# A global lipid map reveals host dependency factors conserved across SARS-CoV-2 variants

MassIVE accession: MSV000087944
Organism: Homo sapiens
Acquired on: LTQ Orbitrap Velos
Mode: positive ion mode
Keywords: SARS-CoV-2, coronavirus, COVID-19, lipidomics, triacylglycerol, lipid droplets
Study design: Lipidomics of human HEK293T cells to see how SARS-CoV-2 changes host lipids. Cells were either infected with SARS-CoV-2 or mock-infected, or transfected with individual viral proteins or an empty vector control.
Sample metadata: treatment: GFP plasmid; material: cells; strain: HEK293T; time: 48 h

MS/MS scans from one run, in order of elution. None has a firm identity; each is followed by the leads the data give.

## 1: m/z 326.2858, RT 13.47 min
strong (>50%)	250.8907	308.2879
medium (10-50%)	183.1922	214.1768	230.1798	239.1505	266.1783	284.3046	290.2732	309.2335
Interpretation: Tentative composition C23H36N+. This scan alone may not settle the call. Much of the strong signal is not assigned to this ion.

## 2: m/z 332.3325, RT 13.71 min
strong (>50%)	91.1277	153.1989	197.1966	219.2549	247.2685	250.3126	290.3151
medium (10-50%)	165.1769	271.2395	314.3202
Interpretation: Composition C23H42N+; not identified further. This scan alone may not settle the call. Much of the strong signal is not assigned to this ion.

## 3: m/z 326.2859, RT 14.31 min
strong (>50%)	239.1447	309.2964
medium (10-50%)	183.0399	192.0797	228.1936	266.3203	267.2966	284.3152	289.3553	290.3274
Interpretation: Tentative composition C23H36N+. This scan alone may not settle the call. Much of the strong signal is not assigned to this ion.

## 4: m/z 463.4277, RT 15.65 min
strong (>50%)	338.3432 [C22H44NO+]
medium (10-50%)	256.2647 [C16H34NO+]
weak (<10%)	338.2923	338.3086
Interpretation: C29H55N2O2+; most likely C29H54N2O2 as [M+H]+. No structure assigned. Class: Fatty Acyls. Estimated probability 0.71.
Structure candidates for C29H54N2O2 [M+H]+, most likely first: N-cyclohexyl-N-(cyclohexylcarbamoyl)hexadecanamide, CCCCCCCCCCCCCCCC(=O)N(C(=O)NC1CCCCC1)C1CCCCC1: 0.13; other: 0.87

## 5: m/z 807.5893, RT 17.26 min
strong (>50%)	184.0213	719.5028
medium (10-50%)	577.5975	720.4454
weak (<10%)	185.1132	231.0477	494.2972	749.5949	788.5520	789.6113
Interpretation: Tentative composition C42H84N2O10P+. This scan alone may not settle the call.

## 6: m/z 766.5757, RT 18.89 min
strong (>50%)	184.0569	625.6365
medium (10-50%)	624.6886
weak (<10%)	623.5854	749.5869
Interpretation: Tentative composition C44H81NO7P+. This scan alone may not settle the call. Much of the strong signal is not assigned to this ion.

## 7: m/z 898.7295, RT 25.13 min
strong (>50%)	184.0169 [C7H7NO3P+]
weak (<10%)	504.4276	602.6213	616.4924	634.4824 [C34H69NO7P+]	839.7290	881.7401
Interpretation: C52H101NO8P+; most likely C52H100NO8P as [M+H]+. No structure assigned. Estimated probability 0.78.

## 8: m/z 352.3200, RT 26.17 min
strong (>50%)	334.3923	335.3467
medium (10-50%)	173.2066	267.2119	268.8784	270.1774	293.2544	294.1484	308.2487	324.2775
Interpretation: Tentative composition C20H43NNaO2+. Another ion of the same compound would help confirm this. Much of the strong signal is not assigned to this ion.

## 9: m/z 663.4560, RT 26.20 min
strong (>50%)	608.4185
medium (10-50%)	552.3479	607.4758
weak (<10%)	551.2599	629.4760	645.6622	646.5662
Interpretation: [M+H]+ of C42H63O4P, probably Tris(2,4-di-tert-butylphenyl)phosphate, CC(C)(C)c1ccc(OP(=O)(Oc2ccc(C(C)(C)C)cc2C(C)(C)C)Oc2ccc(C(C)(C)C)cc2C(C)(C)C)c(C(C)(C)C)c1. Class: Organic phosphoric acids and derivatives. This scan alone may not settle the call. Estimated probability 0.77.
Structure candidates for C42H63O4P [M+H]+, most likely first: Tris(2,4-di-tert-butylphenyl)phosphate, CC(C)(C)c1ccc(OP(=O)(Oc2ccc(C(C)(C)C)cc2C(C)(C)C)Oc2ccc(C(C)(C)C)cc2C(C)(C)C)c(C(C)(C)C)c1: 0.77; other: 0.23

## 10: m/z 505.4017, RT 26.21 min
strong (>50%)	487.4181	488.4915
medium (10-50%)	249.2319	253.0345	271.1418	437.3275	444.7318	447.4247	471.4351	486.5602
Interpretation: Tentative composition C30H53N2O4+. This scan alone may not settle the call.

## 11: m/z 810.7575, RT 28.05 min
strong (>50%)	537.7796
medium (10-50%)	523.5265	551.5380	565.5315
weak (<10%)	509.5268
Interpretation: Composition C50H100NO6+; not identified further. Much of the strong signal is not assigned to this ion.

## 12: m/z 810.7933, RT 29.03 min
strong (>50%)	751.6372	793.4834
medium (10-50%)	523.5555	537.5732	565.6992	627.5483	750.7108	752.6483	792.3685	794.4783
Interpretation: Tentative composition C51H104NO5+. This scan alone may not settle the call. Much of the strong signal is not assigned to this ion.
